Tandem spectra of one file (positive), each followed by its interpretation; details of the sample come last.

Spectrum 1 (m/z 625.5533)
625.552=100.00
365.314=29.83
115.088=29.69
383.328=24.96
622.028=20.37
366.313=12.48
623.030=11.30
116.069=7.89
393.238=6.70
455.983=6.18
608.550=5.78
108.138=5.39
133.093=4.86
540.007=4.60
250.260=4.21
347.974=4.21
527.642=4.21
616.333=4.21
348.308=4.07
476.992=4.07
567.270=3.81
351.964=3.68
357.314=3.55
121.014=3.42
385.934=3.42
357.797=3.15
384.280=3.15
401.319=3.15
Tentatively NAOrn 15:0/17:0, CCCCCCCCCCCCCCC(=O)OC(CCCCCCCC)CCCCCCCC(=O)NC(CCCN)C(=O)O or a related isomer (C37H72N2O5, [M+H]+). Observed at 10.2 min.

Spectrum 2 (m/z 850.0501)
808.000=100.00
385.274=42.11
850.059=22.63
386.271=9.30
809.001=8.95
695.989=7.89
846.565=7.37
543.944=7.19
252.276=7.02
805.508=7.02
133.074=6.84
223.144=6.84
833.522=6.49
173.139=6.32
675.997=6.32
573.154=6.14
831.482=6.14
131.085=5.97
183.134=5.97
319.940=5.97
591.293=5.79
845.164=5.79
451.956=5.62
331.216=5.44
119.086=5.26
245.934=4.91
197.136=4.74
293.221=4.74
Mass differences fit C3H6 to 808.000. No confident formula. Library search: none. Observed at 10.3 min.

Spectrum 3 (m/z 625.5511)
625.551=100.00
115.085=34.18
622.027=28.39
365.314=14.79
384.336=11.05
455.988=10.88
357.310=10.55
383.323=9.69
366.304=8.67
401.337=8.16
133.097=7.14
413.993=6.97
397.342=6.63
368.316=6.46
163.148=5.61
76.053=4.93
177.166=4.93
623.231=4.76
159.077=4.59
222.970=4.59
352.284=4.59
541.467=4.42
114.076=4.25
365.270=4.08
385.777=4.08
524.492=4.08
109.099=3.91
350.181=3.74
Likely NAOrn 15:0/17:0, CCCCCCCCCCCCCCC(=O)OC(CCCCCCCC)CCCCCCCC(=O)NC(CCCN)C(=O)O or a close isomer (C37H72N2O5, [M+H]+). Class: Carboxylic acids and derivatives. Observed at 10.4 min.
Peaks: 625.551: C37H73N2O5+ (precursor) | 401.337: C22H45N2O4+ | 397.342: C23H45N2O3+ | 368.316: C22H42NO3+ | 365.314: C22H41N2O2+ | 357.310: C20H41N2O3+ | 352.284: C21H38NO3+ | 163.148: C12H19+ | 159.077: C6H11N2O3+ | 133.097: C5H13N2O2+ | 115.085: C5H11N2O+
Possible structures for C37H72N2O5 [M+H]+ (probability): 0.13 Ornithine-containing lipid, CC(C)CCCCCCCCCCCC(=O)OC(CCCCCCCCCCCC(C)C)CC(=O)NC(CCCN)C(=O)O | 0.09 CCCCCCCCCCCCCC(=O)OC(CCCCCCCCC)CCCCCCCC(=O)NC(CCCN)C(=O)O | 0.06 NAOrn 15:0/17:0, CCCCCCCCCCCCCCC(=O)OC(CCCCCCCC)CCCCCCCC(=O)NC(CCCN)C(=O)O | 0.72 not listed

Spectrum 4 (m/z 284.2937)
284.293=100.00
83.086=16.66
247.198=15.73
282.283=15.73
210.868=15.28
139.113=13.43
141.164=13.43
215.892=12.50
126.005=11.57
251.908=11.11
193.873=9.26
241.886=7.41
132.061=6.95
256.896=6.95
Ion formula probably C18H38NO+. Observed at 10.4 min.

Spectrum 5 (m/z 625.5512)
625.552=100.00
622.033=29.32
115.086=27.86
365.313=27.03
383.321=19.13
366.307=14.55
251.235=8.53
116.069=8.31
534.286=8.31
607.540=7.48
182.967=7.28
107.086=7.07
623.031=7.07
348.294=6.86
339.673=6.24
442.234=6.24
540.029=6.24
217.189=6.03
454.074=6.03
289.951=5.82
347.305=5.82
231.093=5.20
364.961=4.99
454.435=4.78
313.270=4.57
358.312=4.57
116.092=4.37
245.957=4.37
Ion formula C37H73N2O5+; adduct and structure open. Observed at 10.4 min.

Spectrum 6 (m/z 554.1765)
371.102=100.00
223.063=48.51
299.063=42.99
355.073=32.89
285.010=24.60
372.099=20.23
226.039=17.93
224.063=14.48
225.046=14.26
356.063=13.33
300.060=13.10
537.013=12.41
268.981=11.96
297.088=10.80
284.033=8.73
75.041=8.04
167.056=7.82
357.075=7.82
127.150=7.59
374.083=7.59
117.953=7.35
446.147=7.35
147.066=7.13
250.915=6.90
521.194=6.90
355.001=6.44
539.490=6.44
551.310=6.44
Likely siloxane background ion. A better scan would help confirm this. Observed at 10.5 min.

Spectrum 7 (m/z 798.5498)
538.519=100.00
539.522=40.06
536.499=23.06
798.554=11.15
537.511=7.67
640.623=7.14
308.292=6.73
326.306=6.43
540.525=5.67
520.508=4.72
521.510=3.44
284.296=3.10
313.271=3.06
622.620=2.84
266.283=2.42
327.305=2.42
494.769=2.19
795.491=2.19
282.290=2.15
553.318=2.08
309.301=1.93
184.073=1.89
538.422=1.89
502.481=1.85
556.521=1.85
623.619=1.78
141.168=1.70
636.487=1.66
Probably PI-Cer 34:0;O3, C40H80NO12P, as [M+H]+. Observed at 10.5 min.
Peaks: 798.554: C40H81NO12P+ (precursor) | 538.519: C34H68NO3+ | 520.508: C34H66NO2+ | 326.306: C20H40NO2+ | 308.292: C20H38NO+

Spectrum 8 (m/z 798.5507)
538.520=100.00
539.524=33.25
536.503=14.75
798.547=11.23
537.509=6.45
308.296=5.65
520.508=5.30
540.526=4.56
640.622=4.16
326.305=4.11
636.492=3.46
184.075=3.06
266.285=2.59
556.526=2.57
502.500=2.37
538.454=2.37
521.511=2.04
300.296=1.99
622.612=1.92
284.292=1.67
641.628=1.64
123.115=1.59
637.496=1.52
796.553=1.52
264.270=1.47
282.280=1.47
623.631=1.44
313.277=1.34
Probably PI-Cer 34:0;O3, C40H80NO12P, as [M+H]+. Observed at 10.6 min.
Peaks: 798.547: C40H81NO12P+ (precursor) | 538.520: C34H68NO3+ | 536.503: C34H66NO3+ | 520.508: C34H66NO2+ | 326.305: C20H40NO2+ | 308.296: C20H38NO+

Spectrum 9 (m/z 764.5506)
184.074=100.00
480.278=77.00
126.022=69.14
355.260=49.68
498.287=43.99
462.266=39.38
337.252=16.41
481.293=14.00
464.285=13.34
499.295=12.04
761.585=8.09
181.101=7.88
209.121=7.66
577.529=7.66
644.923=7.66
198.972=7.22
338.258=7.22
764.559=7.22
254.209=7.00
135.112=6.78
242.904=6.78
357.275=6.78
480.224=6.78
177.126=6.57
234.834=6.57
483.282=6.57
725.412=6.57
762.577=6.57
No confident formula. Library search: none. Observed at 10.6 min.

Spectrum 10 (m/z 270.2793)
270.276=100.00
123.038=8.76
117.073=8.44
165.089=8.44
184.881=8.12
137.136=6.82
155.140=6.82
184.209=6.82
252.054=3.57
Ion formula probably C17H36NO+. A better scan would help confirm this. Observed at 10.8 min.

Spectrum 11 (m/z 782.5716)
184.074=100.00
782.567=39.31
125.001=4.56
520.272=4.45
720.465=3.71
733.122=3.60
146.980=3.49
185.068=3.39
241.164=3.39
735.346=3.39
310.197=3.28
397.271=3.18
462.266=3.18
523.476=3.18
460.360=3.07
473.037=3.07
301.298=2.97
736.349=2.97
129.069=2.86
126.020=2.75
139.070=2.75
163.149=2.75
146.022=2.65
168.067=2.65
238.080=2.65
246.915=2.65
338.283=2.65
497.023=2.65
Ion formula probably C42H82NNaO8P+. Another ion of the same compound would help confirm this. Observed at 10.8 min.

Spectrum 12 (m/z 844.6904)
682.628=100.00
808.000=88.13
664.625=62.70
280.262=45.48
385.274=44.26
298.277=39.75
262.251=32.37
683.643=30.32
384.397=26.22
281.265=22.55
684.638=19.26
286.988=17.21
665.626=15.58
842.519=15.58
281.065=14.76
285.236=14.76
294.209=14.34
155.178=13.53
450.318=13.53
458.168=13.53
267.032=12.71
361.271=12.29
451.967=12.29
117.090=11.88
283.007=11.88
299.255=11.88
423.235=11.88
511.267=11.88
Probably HexCer 42:1;O4, C48H93NO10, as [M+H]+. Observed at 10.9 min.
Peaks: 682.628: C42H84NO5+ | 664.625: C42H82NO4+ | 423.235: C23H35O7+ | 385.274: C25H37O3+ | 361.271: C23H37O3+ | 281.065: C13H13O7+ | 280.262: C18H34NO+ | 267.032: C8H11O10+ | 262.251: C18H32N+ | 155.178: C11H23+ | 117.090: C6H13O2+

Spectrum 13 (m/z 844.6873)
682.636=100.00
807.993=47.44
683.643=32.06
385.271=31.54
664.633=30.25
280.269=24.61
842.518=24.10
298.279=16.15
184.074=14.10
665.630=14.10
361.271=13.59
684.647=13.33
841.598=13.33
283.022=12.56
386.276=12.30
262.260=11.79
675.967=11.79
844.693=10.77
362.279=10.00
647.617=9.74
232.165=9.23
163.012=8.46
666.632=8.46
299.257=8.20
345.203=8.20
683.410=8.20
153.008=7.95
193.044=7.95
Probably HexCer 42:1;O4, C48H93NO10, as [M+H]+. Observed at 11.0 min.
Peaks: 844.693: C48H94NO10+ (precursor) | 682.636: C42H84NO5+ | 664.633: C46H82NO+ | 385.271: C25H37O3+ | 361.271: C23H37O3+ | 345.203: C21H29O4+ | 299.257: C18H35O3+ | 184.074: C12H10NO+

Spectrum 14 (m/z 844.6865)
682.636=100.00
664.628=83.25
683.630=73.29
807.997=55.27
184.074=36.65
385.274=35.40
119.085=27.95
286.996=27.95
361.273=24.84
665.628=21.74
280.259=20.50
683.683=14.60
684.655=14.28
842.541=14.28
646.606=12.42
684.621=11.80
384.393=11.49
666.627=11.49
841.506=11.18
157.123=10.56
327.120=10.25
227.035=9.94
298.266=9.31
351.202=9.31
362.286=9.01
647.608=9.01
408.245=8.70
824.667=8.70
Mass differences fit C6H10O5 to 682.636. No confident formula. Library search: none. Observed at 11.0 min.

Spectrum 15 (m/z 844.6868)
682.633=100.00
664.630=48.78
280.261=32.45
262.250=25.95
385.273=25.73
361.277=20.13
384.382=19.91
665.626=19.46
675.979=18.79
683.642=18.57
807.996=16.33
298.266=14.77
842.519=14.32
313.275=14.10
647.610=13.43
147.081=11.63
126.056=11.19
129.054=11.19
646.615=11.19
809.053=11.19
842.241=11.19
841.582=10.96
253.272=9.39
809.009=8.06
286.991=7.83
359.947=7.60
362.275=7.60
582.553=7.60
Probably HexCer 42:1;O4, C48H93NO10, as [M+H]+. Observed at 11.0 min.
Peaks: 682.633: C42H84NO5+ | 665.626: C46H81O2+ | 647.610: C46H79O+ | 646.615: C42H80NO3+ | 385.273: C25H37O3+ | 384.382: C24H50NO2+ | 313.275: C19H37O3+ | 280.261: C18H34NO+ | 147.081: C10H11O+ | 129.054: C6H9O3+

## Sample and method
Mass spectrometer: maXis
Run type: blank
Project: CalTech murine model autism study
